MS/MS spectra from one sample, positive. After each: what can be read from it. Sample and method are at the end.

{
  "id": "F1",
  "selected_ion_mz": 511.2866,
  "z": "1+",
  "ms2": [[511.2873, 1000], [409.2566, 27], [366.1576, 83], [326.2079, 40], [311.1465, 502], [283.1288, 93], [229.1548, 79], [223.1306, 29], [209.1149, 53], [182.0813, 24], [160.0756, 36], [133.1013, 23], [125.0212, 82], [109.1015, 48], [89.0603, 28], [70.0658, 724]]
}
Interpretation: Fragments with one fitting formula: 109.1015 C8H13+, 70.0658 C4H8N+. Possible markers: 70.0658 (proline immonium). tR 12.3 min.

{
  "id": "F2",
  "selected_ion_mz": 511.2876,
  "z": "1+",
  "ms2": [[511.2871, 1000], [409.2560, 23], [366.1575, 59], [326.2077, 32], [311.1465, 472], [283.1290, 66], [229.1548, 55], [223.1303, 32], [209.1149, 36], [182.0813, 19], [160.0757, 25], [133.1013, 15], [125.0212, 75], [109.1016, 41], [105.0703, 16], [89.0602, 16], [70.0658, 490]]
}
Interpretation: Fragments with one fitting formula: 160.0757 C10H10NO+, 109.1016 C8H13+, 70.0658 C4H8N+. Possible markers: 70.0658 (proline immonium). tR 12.3 min.

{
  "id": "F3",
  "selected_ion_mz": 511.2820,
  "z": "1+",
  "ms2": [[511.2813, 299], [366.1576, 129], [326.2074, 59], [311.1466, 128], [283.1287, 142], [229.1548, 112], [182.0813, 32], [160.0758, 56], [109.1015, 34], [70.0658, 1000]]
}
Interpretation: Best ion formula, uncertain: C29H39N2O6+. This scan alone may not settle the call. tR 12.3 min.
Peaks:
  511.2813: C29H39N2O6+ (precursor)
  366.1576: C21H22N2O4+•
  283.1287: C13H19N2O5+
  229.1548: C11H21N2O3+
  160.0758: C10H10NO+
  70.0658: C4H8N+

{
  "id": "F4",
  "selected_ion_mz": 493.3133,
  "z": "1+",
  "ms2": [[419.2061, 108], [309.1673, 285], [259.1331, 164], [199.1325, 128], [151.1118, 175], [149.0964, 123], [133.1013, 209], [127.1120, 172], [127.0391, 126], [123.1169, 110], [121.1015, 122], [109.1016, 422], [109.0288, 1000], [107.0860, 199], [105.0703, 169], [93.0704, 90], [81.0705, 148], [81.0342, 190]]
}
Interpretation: Fragments with one fitting formula: 151.1118 C10H15O+, 149.0964 C10H13O+, 133.1013 C10H13+, 127.1120 C8H15O+, 127.0391 C6H7O3+, 123.1169 C9H15+, 121.1015 C9H13+, 109.1016 C8H13+, 109.0288 C6H5O2+, 107.0860 C8H11+, 105.0703 C8H9+, 93.0704 C7H9+, 81.0705 C6H9+, 81.0342 C5H5O+. Ranked ion formulas (unconfirmed): C26H46NaO7+ 0.13. tR 12.3 min.

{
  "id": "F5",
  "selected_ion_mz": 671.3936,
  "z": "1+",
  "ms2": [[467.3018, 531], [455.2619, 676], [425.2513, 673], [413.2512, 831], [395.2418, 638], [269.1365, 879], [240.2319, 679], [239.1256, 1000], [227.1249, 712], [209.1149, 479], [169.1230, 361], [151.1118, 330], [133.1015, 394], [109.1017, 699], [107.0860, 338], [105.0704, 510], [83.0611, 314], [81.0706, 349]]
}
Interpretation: Fragments with one fitting formula: 169.1230 C10H17O2+, 151.1118 C10H15O+, 133.1015 C10H13+, 109.1017 C8H13+, 107.0860 C8H11+, 105.0704 C8H9+, 83.0611 C4H7N2+, 81.0706 C6H9+. tR 12.3 min.

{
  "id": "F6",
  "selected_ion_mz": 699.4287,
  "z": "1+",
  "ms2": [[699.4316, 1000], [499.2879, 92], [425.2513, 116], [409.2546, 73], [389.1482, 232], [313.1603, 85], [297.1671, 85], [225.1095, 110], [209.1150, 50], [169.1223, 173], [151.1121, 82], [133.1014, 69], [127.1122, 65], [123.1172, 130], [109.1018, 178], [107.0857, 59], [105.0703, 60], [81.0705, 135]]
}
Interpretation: Fragments with one fitting formula: 151.1121 C10H15O+, 133.1014 C10H13+, 127.1122 C8H15O+, 123.1172 C9H15+, 109.1018 C8H13+, 107.0857 C8H11+, 105.0703 C8H9+, 81.0705 C6H9+. tR 12.4 min.

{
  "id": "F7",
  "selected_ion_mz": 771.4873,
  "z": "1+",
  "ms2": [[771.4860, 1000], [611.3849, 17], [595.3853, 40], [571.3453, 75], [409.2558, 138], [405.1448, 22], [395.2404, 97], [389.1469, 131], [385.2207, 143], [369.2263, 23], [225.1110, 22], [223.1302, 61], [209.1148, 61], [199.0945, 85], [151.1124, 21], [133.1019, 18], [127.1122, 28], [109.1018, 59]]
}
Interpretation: Fragments with one fitting formula: 151.1124 C10H15O+, 133.1019 C10H13+, 127.1122 C8H15O+, 109.1018 C8H13+. tR 12.4 min.

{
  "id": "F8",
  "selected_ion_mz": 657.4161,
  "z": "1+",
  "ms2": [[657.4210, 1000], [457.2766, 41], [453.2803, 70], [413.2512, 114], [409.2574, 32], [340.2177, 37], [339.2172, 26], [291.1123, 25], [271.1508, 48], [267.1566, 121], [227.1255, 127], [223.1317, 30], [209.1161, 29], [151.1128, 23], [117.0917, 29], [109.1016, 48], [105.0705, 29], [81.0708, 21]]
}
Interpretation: Fragments with one fitting formula: 117.0917 C6H13O2+, 109.1016 C8H13+, 105.0705 C8H9+. tR 12.5 min.

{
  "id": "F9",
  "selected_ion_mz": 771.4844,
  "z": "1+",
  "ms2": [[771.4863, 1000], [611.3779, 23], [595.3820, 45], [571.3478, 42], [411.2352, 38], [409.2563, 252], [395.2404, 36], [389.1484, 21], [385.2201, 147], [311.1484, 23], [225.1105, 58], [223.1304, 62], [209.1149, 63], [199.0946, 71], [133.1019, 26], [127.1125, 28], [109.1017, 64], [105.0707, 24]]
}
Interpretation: Fragments with one fitting formula: 133.1019 C10H13+, 127.1125 C8H15O+, 109.1017 C8H13+, 105.0707 C8H9+. tR 12.5 min.

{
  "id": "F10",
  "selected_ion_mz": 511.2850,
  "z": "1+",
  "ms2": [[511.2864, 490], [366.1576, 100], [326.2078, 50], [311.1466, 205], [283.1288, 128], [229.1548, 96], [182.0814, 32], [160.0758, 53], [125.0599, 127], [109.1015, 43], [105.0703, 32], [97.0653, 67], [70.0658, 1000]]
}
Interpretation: Fragments with one fitting formula: 125.0599 C7H9O2+, 97.0653 C6H9O+, 70.0658 C4H8N+. Possible markers: 70.0658 (proline immonium). tR 12.5 min.

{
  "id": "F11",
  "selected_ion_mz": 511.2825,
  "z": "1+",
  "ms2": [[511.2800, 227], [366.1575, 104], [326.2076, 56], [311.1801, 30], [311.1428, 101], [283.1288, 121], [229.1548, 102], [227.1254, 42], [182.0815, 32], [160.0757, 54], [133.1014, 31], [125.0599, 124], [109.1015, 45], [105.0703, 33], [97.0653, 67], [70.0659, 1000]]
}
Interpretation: Fragments with one fitting formula: 125.0599 C7H9O2+, 97.0653 C6H9O+, 70.0659 C4H8N+. Possible markers: 70.0659 (proline immonium). tR 12.5 min.

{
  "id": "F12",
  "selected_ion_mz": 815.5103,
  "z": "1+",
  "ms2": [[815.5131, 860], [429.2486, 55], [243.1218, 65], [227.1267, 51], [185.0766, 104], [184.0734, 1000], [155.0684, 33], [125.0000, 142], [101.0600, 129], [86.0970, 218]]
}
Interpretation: Fragments with one fitting formula: 101.0600 C5H9O2+, 86.0970 C5H12N+. tR 12.6 min.

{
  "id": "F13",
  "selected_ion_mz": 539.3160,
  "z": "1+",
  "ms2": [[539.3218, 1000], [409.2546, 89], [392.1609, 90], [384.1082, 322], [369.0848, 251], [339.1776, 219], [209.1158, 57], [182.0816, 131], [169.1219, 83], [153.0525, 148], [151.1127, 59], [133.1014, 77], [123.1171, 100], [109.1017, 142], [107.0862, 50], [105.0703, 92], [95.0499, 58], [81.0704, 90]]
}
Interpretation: Fragments with one fitting formula: 151.1127 C10H15O+, 133.1014 C10H13+, 123.1171 C9H15+, 109.1017 C8H13+, 107.0862 C8H11+, 105.0703 C8H9+, 95.0499 C6H7O+, 81.0704 C6H9+. tR 12.6 min.

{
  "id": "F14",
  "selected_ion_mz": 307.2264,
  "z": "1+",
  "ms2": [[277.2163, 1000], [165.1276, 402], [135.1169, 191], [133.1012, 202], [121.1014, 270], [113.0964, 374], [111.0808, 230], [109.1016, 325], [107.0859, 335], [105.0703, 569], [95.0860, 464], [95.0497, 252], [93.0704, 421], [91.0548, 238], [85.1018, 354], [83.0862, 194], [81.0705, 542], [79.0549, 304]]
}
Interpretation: A weak lead: MG 16:3, C19H32O4, [M+H-H2O]+. tR 12.6 min.
Peaks:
  277.2163: C18H29O2+
  165.1276: C11H17O+
  135.1169: C10H15+
  133.1012: C10H13+
  121.1014: C9H13+
  113.0964: C7H13O+
  111.0808: C7H11O+
  109.1016: C8H13+
  107.0859: C8H11+
  105.0703: C8H9+
  95.0860: C7H11+
  95.0497: C6H7O+
  93.0704: C7H9+
  91.0548: C7H7+
  85.1018: C6H13+
  83.0862: C6H11+
  81.0705: C6H9+
  79.0549: C6H7+

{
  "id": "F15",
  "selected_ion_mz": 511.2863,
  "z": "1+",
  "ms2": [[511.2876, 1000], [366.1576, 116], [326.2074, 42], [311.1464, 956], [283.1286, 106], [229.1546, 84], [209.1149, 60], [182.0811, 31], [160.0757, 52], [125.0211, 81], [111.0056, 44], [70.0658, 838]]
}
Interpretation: Fragments with one fitting formula: 160.0757 C10H10NO+, 70.0658 C4H8N+. Possible markers: 70.0658 (proline immonium). tR 12.6 min.

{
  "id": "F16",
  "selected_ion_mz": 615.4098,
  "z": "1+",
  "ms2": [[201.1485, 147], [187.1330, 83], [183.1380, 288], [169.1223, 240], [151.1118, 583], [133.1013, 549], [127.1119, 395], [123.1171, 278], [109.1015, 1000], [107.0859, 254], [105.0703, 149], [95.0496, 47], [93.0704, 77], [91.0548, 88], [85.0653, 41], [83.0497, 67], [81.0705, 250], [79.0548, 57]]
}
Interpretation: Ranked ion formulas (unconfirmed): C33H59O10+ 0.80. If right, neutral C33H58O10, [M+H]+. Assuming C33H59O10+: main product ions: 201.1485 C11H21O3+, 187.1330 C10H19O3+, 183.1380 C11H19O2+, 169.1223 C10H17O2+, 151.1118 C10H15O+, 133.1013 C10H13+, 127.1119 C8H15O+, 123.1171 C9H15+, 109.1015 C8H13+, 107.0859 C8H11+, 105.0703 C8H9+, 95.0496 C6H7O+, 93.0704 C7H9+, 91.0548 C7H7+, 85.0653 C5H9O+, 83.0497 C5H7O+, 81.0705 C6H9+, 79.0548 C6H7+. tR 12.9 min.

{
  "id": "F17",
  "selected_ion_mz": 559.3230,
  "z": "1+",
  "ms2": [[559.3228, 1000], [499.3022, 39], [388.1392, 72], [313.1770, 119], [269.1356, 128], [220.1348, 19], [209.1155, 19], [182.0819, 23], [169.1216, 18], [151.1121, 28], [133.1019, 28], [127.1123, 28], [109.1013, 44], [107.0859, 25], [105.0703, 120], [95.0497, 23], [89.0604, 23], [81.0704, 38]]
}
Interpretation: Mass differences fit C2H4O2 to 499.3022. Fragments with one fitting formula: 151.1121 C10H15O+, 133.1019 C10H13+, 127.1123 C8H15O+, 109.1013 C8H13+, 107.0859 C8H11+, 105.0703 C8H9+, 95.0497 C6H7O+, 89.0604 C4H9O2+, 81.0704 C6H9+. Possible markers: 89.0604 (polyethylene glycol unit). tR 12.9 min.

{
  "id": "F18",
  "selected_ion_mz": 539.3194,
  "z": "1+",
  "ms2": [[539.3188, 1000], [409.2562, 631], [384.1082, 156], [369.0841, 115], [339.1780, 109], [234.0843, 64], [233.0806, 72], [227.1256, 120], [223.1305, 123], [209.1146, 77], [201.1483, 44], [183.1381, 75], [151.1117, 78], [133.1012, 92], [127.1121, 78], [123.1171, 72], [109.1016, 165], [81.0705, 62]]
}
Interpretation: Fragments with one fitting formula: 133.1012 C10H13+, 127.1121 C8H15O+, 123.1171 C9H15+, 109.1016 C8H13+, 81.0705 C6H9+. tR 12.9 min.

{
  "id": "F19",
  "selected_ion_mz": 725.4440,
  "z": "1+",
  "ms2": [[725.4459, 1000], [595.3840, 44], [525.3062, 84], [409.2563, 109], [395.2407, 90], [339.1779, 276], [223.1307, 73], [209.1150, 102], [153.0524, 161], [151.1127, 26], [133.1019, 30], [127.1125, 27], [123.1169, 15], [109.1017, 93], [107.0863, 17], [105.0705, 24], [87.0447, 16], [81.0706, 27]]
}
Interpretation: Fragments with one fitting formula: 151.1127 C10H15O+, 133.1019 C10H13+, 127.1125 C8H15O+, 123.1169 C9H15+, 109.1017 C8H13+, 107.0863 C8H11+, 105.0705 C8H9+, 87.0447 C4H7O2+, 81.0706 C6H9+. tR 13.0 min.

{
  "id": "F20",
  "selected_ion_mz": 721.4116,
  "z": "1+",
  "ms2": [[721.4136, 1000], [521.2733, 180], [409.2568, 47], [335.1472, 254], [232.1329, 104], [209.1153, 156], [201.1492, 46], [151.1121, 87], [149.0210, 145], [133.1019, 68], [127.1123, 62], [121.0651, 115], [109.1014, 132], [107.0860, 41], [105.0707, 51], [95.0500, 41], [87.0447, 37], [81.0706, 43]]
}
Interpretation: Fragments with one fitting formula: 151.1121 C10H15O+, 133.1019 C10H13+, 127.1123 C8H15O+, 121.0651 C8H9O+, 109.1014 C8H13+, 107.0860 C8H11+, 105.0707 C8H9+, 95.0500 C6H7O+, 87.0447 C4H7O2+, 81.0706 C6H9+. tR 13.0 min.

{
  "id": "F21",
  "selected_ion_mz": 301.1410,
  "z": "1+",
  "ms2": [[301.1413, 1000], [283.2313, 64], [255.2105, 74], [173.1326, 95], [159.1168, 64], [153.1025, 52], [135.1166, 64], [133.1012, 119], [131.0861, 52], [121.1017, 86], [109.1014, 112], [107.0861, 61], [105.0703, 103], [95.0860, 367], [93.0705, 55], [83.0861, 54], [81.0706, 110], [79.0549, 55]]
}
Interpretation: Best ion formula, uncertain: C16H22NaO4+. tR 13.0 min.
Peaks:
  301.1413: C16H22NaO4+ (precursor)
  173.1326: C13H17+
  159.1168: C12H15+
  135.1166: C10H15+
  133.1012: C10H13+
  131.0861: C10H11+
  121.1017: C9H13+
  109.1014: C8H13+
  107.0861: C8H11+
  105.0703: C8H9+
  95.0860: C7H11+
  93.0705: C7H9+
  83.0861: C6H11+
  81.0706: C6H9+
  79.0549: C6H7+

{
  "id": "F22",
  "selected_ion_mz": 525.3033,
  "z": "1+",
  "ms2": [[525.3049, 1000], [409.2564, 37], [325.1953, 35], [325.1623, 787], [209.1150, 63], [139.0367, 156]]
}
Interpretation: Ranked ion formulas (unconfirmed): C26H46NaO9+ 0.59. If right, neutral C26H46O9, [M+Na]+. Assuming C26H46NaO9+: assigned ions: 409.2564 C21H38NaO6+, 325.1623 C15H26NaO6+, 209.1150 C10H18NaO3+, 139.0367 C5H8NaO3+. tR 13.1 min.

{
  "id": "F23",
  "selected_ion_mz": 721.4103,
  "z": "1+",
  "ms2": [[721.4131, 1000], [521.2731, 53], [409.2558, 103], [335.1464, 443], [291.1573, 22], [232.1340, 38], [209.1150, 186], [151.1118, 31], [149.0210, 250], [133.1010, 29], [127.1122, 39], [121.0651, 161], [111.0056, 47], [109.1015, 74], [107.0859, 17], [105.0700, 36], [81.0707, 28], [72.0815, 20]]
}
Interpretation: Fragments with one fitting formula: 151.1118 C10H15O+, 133.1010 C10H13+, 127.1122 C8H15O+, 121.0651 C8H9O+, 109.1015 C8H13+, 105.0700 C8H9+. tR 13.1 min.

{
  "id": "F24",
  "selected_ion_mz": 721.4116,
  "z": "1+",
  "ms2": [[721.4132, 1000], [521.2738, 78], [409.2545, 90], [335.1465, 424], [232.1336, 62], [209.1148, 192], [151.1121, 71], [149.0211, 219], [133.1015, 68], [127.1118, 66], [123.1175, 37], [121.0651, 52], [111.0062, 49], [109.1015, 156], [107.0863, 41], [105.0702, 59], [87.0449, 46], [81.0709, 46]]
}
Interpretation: Fragments with one fitting formula: 151.1121 C10H15O+, 133.1015 C10H13+, 127.1118 C8H15O+, 123.1175 C9H15+, 121.0651 C8H9O+, 109.1015 C8H13+, 107.0863 C8H11+, 105.0702 C8H9+. tR 13.1 min.

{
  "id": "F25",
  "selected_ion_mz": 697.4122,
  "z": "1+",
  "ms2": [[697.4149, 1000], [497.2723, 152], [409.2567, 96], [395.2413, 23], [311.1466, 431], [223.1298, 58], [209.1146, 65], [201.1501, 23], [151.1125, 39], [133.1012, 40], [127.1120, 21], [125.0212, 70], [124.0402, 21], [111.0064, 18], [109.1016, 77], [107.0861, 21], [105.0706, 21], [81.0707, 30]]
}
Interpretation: Fragments with one fitting formula: 151.1125 C10H15O+, 133.1012 C10H13+, 109.1016 C8H13+. tR 13.2 min.

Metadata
Study organism: Streptomyces
Mass spectrometer: Q Exactive
Run details: extract: methanol; genotype: wild type
Dataset: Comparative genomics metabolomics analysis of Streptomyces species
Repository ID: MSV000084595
